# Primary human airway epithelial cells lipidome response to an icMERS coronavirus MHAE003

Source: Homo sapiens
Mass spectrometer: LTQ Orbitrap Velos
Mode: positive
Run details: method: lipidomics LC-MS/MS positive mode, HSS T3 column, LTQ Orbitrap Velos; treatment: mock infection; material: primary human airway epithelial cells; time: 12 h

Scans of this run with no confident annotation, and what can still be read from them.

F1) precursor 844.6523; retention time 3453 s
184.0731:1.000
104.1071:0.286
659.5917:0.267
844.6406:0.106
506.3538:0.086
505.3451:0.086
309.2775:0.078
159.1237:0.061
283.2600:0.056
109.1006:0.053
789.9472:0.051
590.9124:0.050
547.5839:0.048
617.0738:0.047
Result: Fragments with one fitting formula: 109.1006 C8H13+, 104.1071 C5H14NO+. Commonly read as 104.1071 (choline), though other structures fit. No confident formula. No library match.

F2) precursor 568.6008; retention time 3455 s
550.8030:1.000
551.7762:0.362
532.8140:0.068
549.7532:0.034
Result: The ion is C37H78NO2+. A better scan would help confirm this.

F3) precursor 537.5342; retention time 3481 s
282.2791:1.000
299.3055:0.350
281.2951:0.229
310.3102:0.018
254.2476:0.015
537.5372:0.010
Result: Likely N-[2-(hexadecanoylamino)ethyl]hexadecanamide, CCCCCCCCCCCCCCCC(=O)NCCNC(=O)CCCCCCCCCCCCCCC or a close isomer (C34H68N2O2, [M+H]+). Likely class: Fatty Acyls. Confidence 0.73.
Assigned peaks: 281.2951: C18H37N2+; 282.2791: C18H36NO+; 299.3055: C18H39N2O+; 537.5372: C34H69N2O2+ (precursor)
Possible structures for C34H68N2O2 [M+H]+ (probability): 73% N-[2-(hexadecanoylamino)ethyl]hexadecanamide, CCCCCCCCCCCCCCCC(=O)NCCNC(=O)CCCCCCCCCCCCCCC; 4% 2-hexyl-N-[2-(2-hexyldecanoylamino)ethyl]decanamide, CCCCCCCCC(CCCCCC)C(=O)NCCNC(=O)C(CCCCCC)CCCCCCCC; 23% other

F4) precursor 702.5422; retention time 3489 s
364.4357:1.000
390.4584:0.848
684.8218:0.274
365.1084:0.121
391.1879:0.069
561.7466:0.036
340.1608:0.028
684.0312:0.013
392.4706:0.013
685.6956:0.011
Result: Best ion formula, uncertain: C39H77NO7P+. Some main peaks are unassigned, so the spectrum may be mixed.

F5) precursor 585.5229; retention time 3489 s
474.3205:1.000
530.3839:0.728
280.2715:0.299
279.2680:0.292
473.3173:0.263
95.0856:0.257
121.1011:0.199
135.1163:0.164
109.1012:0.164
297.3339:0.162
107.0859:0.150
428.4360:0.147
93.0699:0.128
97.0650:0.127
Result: Fragments with one fitting formula: 135.1163 C10H15+, 121.1011 C9H13+, 109.1012 C8H13+, 107.0859 C8H11+, 95.0856 C7H11+, 93.0699 C7H9+. No confident formula. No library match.

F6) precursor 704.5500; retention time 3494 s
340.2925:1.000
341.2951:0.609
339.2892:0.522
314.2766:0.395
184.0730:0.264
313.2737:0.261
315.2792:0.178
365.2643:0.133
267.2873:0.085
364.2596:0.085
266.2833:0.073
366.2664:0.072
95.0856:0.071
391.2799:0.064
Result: Fragments with one fitting formula: 95.0856 C7H11+. No confident formula. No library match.

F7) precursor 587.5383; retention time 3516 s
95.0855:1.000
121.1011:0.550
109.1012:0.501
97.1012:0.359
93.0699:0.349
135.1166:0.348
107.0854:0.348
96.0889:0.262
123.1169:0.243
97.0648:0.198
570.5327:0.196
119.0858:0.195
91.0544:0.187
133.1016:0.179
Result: Best ion formula, uncertain: C39H71O3+. Confidence 0.71.
Assigned peaks: 91.0544: C7H7+; 93.0699: C7H9+; 95.0855: C7H11+; 97.0648: C6H9O+; 97.1012: C7H13+; 107.0854: C8H11+; 109.1012: C8H13+; 119.0858: C9H11+; 121.1011: C9H13+; 123.1169: C9H15+; 133.1016: C10H13+; 135.1166: C10H15+

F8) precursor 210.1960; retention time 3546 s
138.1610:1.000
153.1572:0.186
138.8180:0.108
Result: The ion is C12H24N3+. A better scan would help confirm this. Some main peaks are unassigned, so the spectrum may be mixed.

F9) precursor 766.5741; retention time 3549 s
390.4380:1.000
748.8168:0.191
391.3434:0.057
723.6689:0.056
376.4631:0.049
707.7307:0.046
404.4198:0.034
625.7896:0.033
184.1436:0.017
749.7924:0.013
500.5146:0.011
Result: Best ion formula, uncertain: C44H81NO7P+. Some main peaks are unassigned, so the spectrum may be mixed.

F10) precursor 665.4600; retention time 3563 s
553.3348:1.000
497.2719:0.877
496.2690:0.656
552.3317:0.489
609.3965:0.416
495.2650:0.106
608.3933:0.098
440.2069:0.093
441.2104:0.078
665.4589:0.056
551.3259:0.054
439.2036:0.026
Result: Best ion formula, uncertain: C42H64O4P+. What was isolated is the M+2 isotope of that ion.

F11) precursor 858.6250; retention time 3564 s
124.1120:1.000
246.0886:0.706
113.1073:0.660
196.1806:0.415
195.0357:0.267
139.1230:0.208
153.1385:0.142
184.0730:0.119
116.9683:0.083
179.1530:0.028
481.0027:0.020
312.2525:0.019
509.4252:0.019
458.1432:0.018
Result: Fragments with one fitting formula: 153.1385 C9H17N2+, 139.1230 C8H15N2+, 124.1120 C8H14N+, 113.1073 C6H13N2+. No confident formula. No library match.

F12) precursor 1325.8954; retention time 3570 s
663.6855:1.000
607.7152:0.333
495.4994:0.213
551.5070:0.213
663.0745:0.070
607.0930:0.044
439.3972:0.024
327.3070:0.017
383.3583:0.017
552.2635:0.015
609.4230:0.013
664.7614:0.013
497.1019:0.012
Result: Best ion formula, uncertain: C84H127O8P2+. Another ion of the same compound would help confirm this. Some main peaks are unassigned, so the spectrum may be mixed.

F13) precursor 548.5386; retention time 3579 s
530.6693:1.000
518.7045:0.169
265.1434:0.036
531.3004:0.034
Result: The ion is C36H70NO2+. A better scan would help confirm this. Some main peaks are unassigned, so the spectrum may be mixed.

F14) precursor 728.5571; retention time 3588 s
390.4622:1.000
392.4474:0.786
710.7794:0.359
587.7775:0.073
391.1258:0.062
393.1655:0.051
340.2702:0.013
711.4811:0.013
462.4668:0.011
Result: Best ion formula, uncertain: C41H79NO7P+. Some main peaks are unassigned, so the spectrum may be mixed.

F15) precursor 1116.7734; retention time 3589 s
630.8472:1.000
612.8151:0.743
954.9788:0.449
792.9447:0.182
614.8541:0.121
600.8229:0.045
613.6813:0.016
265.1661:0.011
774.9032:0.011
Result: Best ion formula, uncertain: C60H110NO17+. A better scan would help confirm this. Some main peaks are unassigned, so the spectrum may be mixed.

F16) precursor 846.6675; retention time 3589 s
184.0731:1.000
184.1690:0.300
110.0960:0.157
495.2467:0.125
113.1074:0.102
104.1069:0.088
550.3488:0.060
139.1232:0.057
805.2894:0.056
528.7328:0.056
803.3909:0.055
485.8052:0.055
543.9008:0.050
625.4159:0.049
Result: Fragments with one fitting formula: 139.1232 C8H15N2+, 113.1074 C6H13N2+, 110.0960 C7H12N+, 104.1069 C5H14NO+. No confident formula. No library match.

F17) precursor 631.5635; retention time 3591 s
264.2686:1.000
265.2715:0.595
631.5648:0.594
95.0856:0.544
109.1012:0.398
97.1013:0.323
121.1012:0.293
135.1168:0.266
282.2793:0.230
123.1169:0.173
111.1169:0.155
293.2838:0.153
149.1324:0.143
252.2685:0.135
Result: Reads as inorganic or metal-containing ion. A better scan would help confirm this. Confidence 0.78.

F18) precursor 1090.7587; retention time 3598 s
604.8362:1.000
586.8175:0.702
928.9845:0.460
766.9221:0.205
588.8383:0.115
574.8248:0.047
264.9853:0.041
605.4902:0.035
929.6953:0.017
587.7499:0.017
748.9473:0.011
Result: The ion is C58H108NO17+. A better scan would help confirm this. Some main peaks are unassigned, so the spectrum may be mixed.

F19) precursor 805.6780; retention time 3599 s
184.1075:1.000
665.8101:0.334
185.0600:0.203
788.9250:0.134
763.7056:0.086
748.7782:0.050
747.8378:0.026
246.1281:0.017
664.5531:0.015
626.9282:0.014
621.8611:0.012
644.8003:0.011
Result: Best ion formula, uncertain: C45H94N2O7P+. A better scan would help confirm this. Some main peaks are unassigned, so the spectrum may be mixed.

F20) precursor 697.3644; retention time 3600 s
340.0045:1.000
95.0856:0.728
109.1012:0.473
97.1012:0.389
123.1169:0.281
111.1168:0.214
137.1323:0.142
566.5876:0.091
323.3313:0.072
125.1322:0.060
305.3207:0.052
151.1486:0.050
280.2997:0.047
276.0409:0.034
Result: Fragments with one fitting formula: 151.1486 C11H19+, 137.1323 C10H17+, 125.1322 C9H17+, 123.1169 C9H15+, 111.1168 C8H15+, 109.1012 C8H13+, 97.1012 C7H13+, 95.0856 C7H11+. No confident formula. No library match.

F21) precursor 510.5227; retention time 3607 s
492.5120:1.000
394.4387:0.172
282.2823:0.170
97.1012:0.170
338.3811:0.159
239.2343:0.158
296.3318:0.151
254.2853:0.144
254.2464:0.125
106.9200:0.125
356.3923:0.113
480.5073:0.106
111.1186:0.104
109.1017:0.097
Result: The ion is C33H68NO2+. A better scan would help confirm this. Confidence 0.96.
Assigned peaks: 97.1012: C7H13+; 109.1017: C8H13+; 254.2464: C16H32NO+; 254.2853: C17H36N+; 296.3318: C20H42N+; 394.4387: C27H56N+; 492.5120: C33H66NO+

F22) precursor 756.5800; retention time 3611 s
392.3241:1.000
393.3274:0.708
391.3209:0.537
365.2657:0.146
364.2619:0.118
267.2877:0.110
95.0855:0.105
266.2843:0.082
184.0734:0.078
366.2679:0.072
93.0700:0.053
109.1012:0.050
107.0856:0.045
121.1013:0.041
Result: Fragments with one fitting formula: 109.1012 C8H13+, 95.0855 C7H11+, 93.0700 C7H9+. No confident formula. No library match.

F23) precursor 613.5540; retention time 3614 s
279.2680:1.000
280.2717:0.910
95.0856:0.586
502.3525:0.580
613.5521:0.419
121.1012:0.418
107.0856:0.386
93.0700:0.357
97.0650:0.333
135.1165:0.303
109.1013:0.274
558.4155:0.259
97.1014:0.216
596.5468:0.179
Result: Fragments with one fitting formula: 135.1165 C10H15+, 121.1012 C9H13+, 109.1013 C8H13+, 107.0856 C8H11+, 97.1014 C7H13+, 95.0856 C7H11+, 93.0700 C7H9+. No confident formula. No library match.

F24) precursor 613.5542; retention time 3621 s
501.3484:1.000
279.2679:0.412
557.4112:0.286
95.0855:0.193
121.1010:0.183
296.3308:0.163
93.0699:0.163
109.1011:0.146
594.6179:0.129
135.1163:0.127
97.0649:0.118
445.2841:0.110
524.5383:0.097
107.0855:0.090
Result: Best ion formula, uncertain: C41H73O3+. Another ion of the same compound would help confirm this.

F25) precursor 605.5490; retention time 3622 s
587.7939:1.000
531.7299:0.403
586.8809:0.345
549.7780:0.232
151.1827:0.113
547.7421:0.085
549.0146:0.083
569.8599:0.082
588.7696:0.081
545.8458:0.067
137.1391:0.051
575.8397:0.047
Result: The ion is C39H73O4+. A better scan would help confirm this.

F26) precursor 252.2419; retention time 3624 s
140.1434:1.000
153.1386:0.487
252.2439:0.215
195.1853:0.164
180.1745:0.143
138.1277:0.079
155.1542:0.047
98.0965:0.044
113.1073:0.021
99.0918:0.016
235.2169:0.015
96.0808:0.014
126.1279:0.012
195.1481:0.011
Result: C15H30N3+; most likely C15H29N3 as [M+H]+. No structure assigned. Confidence 0.76.
Assigned peaks: 98.0965: C6H12N+; 138.1277: C9H16N+; 140.1434: C9H18N+; 153.1386: C9H17N2+; 155.1542: C9H19N2+; 180.1745: C12H22N+; 195.1853: C12H23N2+; 252.2439: C15H30N3+ (precursor)

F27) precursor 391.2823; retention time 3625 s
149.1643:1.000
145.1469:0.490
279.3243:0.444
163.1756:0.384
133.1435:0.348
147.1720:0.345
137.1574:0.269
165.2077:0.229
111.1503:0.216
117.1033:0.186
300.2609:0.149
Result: The ion is C24H39O4+. A better scan would help confirm this. Some main peaks are unassigned, so the spectrum may be mixed.

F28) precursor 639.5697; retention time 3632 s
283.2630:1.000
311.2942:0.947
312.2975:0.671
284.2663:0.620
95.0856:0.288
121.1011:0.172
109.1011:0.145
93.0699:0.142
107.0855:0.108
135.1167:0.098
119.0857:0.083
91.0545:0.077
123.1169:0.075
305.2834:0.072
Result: Reads as inorganic or metal-containing ion. A better scan would help confirm this. Confidence 0.78.

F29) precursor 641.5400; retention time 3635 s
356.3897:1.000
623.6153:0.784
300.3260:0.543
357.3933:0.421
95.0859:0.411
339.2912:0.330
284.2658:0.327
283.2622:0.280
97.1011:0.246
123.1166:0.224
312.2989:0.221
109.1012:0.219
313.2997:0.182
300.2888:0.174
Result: Best ion formula, uncertain: C37H73N2O6+. Another ion of the same compound would help confirm this. Confidence 0.73.
Assigned peaks: 95.0859: C7H11+; 97.1011: C7H13+; 109.1012: C8H13+; 123.1166: C9H15+; 283.2622: C18H35O2+; 300.2888: C18H38NO2+; 300.3260: C19H42NO+; 339.2912: C21H39O3+; 356.3897: C23H50NO+
